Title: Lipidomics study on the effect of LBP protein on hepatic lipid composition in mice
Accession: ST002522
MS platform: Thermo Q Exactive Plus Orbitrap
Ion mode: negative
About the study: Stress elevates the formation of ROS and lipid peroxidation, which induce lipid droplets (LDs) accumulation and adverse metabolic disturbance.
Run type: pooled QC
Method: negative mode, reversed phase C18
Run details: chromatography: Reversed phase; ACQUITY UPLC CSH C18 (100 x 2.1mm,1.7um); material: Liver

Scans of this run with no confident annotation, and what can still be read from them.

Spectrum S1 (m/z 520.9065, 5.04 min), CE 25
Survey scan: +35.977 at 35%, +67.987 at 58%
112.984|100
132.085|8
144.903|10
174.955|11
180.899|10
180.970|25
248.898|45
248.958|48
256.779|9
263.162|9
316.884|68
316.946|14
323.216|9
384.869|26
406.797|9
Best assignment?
Reads as inorganic or metal-containing ion. (p = 0.80)

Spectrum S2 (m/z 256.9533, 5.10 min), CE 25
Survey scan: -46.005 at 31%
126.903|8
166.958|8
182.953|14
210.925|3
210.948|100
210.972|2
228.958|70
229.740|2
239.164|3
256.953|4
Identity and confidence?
Reads as inorganic or metal-containing ion. (p = 0.80)

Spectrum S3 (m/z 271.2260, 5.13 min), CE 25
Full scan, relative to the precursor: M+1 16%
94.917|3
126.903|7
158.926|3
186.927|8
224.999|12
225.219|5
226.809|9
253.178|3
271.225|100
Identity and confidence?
Ion formula probably C16H31O3-.

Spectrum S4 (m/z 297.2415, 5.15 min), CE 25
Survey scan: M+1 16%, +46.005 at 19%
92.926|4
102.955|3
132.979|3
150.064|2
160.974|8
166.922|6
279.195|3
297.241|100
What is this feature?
Ion formula probably C18H33O3-.

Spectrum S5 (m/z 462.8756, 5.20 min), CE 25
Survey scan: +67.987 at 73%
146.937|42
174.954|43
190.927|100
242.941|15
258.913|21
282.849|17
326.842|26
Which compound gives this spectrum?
Reads as inorganic or metal-containing ion. (p = 0.80)

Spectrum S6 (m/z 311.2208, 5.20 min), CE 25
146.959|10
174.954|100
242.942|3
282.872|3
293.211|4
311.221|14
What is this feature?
Ion formula probably C18H31O4-. The call may need more than this one scan. Much of the strong signal is not assigned to this ion. The spectrum may be mixed.

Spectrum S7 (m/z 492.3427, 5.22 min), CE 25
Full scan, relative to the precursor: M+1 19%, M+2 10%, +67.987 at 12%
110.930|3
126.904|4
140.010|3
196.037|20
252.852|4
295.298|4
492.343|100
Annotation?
Tentative formulas, best first: C25H51NO6P- (score 0.51, explains 60%). Top candidate: [M-H]- of C25H52NO6P. If C25H51NO6P-: main product ions: 295.298 C20H39O-, 196.037 C5H11NO5P-, 140.010 C2H7NO4P-.

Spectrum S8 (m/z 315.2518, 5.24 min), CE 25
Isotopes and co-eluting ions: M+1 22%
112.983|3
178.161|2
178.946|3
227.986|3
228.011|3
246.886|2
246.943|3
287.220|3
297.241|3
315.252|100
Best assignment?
Ion formula probably C18H35O4-. This scan alone may not settle the call.

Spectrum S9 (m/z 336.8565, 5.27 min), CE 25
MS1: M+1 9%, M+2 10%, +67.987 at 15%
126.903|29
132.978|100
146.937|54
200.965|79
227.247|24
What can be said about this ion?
Reads as inorganic or metal-containing ion. (p = 0.80)

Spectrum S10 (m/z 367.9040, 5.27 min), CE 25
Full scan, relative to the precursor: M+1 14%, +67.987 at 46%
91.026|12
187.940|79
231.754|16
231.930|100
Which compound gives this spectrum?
Reads as inorganic or metal-containing ion. (p = 0.65)

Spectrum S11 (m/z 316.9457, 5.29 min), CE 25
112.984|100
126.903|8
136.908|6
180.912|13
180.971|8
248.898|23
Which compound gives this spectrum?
Reads as inorganic or metal-containing ion. (p = 0.80) The spectrum may be mixed.

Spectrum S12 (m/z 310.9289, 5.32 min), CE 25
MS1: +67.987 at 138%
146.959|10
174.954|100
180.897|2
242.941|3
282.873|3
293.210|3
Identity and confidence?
Reads as inorganic or metal-containing ion. (p = 0.80)

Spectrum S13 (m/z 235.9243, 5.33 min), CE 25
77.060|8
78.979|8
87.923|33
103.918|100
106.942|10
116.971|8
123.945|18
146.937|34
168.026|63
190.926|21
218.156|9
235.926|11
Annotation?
Reads as inorganic or metal-containing ion. (p = 0.80)

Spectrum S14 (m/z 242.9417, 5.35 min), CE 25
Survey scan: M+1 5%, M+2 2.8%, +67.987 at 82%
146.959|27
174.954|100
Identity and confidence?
Reads as inorganic or metal-containing ion. This scan alone may not settle the call. (p = 0.78)

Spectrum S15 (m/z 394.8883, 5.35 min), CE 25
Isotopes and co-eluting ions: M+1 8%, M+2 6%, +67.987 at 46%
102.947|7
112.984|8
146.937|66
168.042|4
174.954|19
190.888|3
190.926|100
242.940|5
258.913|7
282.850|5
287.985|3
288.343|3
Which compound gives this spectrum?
Reads as inorganic or metal-containing ion. (p = 0.80)
